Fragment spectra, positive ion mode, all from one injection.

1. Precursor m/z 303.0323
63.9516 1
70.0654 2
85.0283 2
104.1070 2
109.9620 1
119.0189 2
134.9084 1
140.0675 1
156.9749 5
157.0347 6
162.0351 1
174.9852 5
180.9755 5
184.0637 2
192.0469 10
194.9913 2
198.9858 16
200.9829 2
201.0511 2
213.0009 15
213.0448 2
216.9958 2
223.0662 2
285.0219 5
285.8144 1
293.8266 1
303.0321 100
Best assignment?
Neutral losses: H2O to 285.0219, HPO3 to 223.0662, C6H10O4 to 156.9749. By mass alone: 85.0283 C4H5O2+, 70.0654 C4H8N+. Elutes at 0.2 min.

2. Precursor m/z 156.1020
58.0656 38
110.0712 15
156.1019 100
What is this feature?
Likely formula C8H13NO2 ([M+H]+, ion C8H14NO2+). (p = 0.88). Elutes at 0.3 min.
Chance of each structure for C8H13NO2 [M+H]+: 1-ethyl-3,6-dihydro-2H-pyridine-4-carboxylic acid, CCN1CC=C(C(=O)O)CC1 11%; other 89%

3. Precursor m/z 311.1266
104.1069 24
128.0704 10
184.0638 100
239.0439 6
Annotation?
By mass alone: 128.0704 C6H10NO2+, 104.1069 C5H14NO+. Commonly read as 104.1069 (choline), though other structures fit. Elutes at 0.3 min.

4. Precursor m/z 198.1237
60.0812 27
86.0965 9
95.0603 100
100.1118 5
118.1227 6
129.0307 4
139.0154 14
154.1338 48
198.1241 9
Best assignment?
Tentatively Hercynine, C[N+](C)(C)C(Cc1cnc[nH]1)C(=O)[O-] (C9H15N3O2, [M+H]+). (p = 0.69). Elutes at 0.3 min.
Chance of each structure for C9H15N3O2 [M+H]+: Hercynine, C[N+](C)(C)C(Cc1cnc[nH]1)C(=O)[O-] 69%; other 31%

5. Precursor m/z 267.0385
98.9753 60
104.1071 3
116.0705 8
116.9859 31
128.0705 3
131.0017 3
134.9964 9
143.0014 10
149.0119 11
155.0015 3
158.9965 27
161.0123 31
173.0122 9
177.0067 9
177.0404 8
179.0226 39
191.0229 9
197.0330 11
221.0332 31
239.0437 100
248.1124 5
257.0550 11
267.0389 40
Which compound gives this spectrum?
Reads as metal adduct ion. (p = 0.75). Elutes at 0.3 min.

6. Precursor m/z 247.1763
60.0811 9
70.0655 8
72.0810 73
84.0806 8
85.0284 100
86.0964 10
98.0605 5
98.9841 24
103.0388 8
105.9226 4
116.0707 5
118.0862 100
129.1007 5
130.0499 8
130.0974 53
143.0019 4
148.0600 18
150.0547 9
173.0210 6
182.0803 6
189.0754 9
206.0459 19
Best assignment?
Tentative formulas, best first: C10H23N4O3+ (69% of fragment height). By mass alone: 130.0974 C5H12N3O+, 130.0499 C5H8NO3+, 118.0862 C5H12NO2+, 86.0964 C5H12N+, 84.0806 C5H10N+, 72.0810 C4H10N+, 70.0655 C4H8N+, 60.0811 C3H10N+. Elutes at 0.3 min.

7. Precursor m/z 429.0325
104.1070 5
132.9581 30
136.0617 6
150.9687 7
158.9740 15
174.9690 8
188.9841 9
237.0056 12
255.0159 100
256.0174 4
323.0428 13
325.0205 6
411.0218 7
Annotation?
By mass alone: 136.0617 C5H6N5+. Elutes at 0.3 min.

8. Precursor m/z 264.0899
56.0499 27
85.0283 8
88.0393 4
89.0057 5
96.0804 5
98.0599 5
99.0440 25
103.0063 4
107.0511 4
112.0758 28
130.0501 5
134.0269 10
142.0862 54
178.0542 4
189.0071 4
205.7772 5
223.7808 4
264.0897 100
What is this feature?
Best ion formula, uncertain: C10H18NO5S+. Another ion of the same compound would help confirm this. (p = 0.75). Elutes at 0.3 min.

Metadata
Source given for the study: C57BL/6N
Mass spectrometer: Q Exactive
Study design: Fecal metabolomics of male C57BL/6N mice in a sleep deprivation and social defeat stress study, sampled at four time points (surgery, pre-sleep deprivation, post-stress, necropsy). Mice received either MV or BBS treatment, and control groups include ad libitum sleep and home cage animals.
Sample: latitude and longitude as deposited: 42.06 N, 87.67 W; method: C18 reverse phase, positive mode, Q Exactive; extract: methanol-water (1:1); time: necropsy; material: drinking water
Study: ONR Primary - Stool
